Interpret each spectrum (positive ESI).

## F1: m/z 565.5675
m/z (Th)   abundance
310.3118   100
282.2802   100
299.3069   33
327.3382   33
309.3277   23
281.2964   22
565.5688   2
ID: [M+H]+ of C36H72N2O2; probably N-[2-(hexadecanoylamino)ethyl]octadecanamide, CCCCCCCCCCCCCCCCCC(=O)NCCNC(=O)CCCCCCCCCCCCCCC or a near isomer. Class: Fatty Acyls. Retention 22.8 min.
Ranked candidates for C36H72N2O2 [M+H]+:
N-[2-(hexadecanoylamino)ethyl]octadecanamide, CCCCCCCCCCCCCCCCCC(=O)NCCNC(=O)CCCCCCCCCCCCCCC: 0.73
other: 0.27
Fragment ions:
565.5688 = precursor
327.3382 = C20H43N2O+
310.3118 = C20H40NO+
309.3277 = C20H41N2+
299.3069 = C18H39N2O+
282.2802 = C18H36NO+
281.2964 = C18H37N2+

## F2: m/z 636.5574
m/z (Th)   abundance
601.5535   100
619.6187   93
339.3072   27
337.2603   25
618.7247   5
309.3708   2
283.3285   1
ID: Tentative composition C39H74NO5+. This scan alone may not settle the call. Some main peaks are unassigned, so the spectrum may be mixed. Retention 22.6 min.

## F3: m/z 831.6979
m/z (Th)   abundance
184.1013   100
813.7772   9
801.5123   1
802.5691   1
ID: Ion C47H96N2O7P+, likely [M+H]+ of C47H95N2O7P; structure open. This scan alone may not settle the call. Retention 22.5 min.

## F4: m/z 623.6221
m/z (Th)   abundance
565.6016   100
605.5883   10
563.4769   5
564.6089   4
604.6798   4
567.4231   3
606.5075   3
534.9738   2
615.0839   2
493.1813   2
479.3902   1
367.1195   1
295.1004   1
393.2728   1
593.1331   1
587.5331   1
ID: Likely inorganic or metal-containing ion. This scan alone may not settle the call. Retention 22.8 min.

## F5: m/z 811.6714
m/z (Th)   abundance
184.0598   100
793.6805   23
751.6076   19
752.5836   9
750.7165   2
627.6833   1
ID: The ion is C47H92N2O6P+. This scan alone may not settle the call. Retention 22.5 min.

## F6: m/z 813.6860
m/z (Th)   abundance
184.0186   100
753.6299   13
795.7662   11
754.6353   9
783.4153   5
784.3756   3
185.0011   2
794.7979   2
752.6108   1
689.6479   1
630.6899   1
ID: The ion is C47H94N2O6P+. This scan alone may not settle the call. Retention 22.6 min.

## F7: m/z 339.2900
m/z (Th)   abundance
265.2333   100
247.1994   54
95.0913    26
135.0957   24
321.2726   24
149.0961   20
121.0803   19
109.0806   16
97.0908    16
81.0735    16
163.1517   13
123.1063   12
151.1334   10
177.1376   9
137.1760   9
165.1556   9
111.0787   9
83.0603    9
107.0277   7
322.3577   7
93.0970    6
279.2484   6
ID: The ion is C21H39O3+. This scan alone may not settle the call. Some main peaks are unassigned, so the spectrum may be mixed. Retention 22.5 min.

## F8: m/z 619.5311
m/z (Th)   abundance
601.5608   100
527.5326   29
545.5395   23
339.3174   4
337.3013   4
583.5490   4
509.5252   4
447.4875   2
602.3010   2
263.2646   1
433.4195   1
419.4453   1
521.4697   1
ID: Likely inorganic or metal-containing ion. Retention 22.5 min.

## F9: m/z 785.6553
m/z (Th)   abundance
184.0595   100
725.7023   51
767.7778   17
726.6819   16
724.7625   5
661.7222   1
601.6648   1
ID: Tentative composition C45H90N2O6P+. Retention 22.5 min.

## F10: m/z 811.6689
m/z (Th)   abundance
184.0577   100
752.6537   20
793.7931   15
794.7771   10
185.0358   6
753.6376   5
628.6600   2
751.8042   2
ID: Tentative composition C47H92N2O6P+. This scan alone may not settle the call. Some main peaks are unassigned, so the spectrum may be mixed. Retention 22.1 min.

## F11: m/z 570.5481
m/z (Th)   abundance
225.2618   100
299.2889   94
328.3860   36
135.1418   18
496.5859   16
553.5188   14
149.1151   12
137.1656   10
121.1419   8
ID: Tentative composition C35H72NO4+. This scan alone may not settle the call. Retention 22.7 min.

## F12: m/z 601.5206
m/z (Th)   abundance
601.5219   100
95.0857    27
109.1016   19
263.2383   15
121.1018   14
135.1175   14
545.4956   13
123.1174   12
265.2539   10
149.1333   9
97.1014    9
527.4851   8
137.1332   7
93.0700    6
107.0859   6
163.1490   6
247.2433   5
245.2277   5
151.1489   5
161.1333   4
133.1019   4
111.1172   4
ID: Tentative composition C39H69O4+. Retention 22.4 min.
Fragment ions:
601.5219 = precursor
545.4956 = C36H65O3+ (C3H4O lost)
527.4851 = C36H63O2+ (C3H6O2 lost)
265.2539 = C18H33O+
263.2383 = C18H31O+
247.2433 = C18H31+
245.2277 = C18H29+
163.1490 = C12H19+
161.1333 = C12H17+
151.1489 = C11H19+
149.1333 = C11H17+
137.1332 = C10H17+
135.1175 = C10H15+
133.1019 = C10H13+
123.1174 = C9H15+
121.1018 = C9H13+
111.1172 = C8H15+
109.1016 = C8H13+
107.0859 = C8H11+
97.1014 = C7H13+
95.0857 = C7H11+
93.0700 = C7H9+

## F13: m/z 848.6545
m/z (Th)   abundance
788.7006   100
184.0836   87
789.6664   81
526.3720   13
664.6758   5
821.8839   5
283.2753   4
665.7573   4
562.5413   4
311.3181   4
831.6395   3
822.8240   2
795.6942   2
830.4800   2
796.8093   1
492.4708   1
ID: Tentative composition C50H91NO7P+. This scan alone may not settle the call. Some main peaks are unassigned, so the spectrum may be mixed. Retention 22.8 min.

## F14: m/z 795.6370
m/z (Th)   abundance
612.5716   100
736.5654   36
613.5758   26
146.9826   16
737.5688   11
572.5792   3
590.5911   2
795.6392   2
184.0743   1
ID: Ion C44H89N2NaO6P+, likely [M+Na]+ of C44H89N2O6P; structure open. Retention 22.7 min.
Fragment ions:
795.6392 = precursor
736.5654 = C41H80NNaO6P+ (C3H9N lost)
146.9826 = C2H5NaO4P+

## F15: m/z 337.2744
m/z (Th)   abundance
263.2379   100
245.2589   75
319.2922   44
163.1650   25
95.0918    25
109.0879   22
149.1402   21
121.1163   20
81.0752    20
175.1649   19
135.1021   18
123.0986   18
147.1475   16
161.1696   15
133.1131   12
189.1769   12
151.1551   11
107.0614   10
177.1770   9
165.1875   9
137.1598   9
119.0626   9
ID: Tentative composition C21H37O3+. Some main peaks are unassigned, so the spectrum may be mixed. Retention 22.5 min.

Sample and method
Instrument: LTQ Velos ETD
Run type: pooled QC
Method: LC-MS/MS lipidomics positive mode
Study: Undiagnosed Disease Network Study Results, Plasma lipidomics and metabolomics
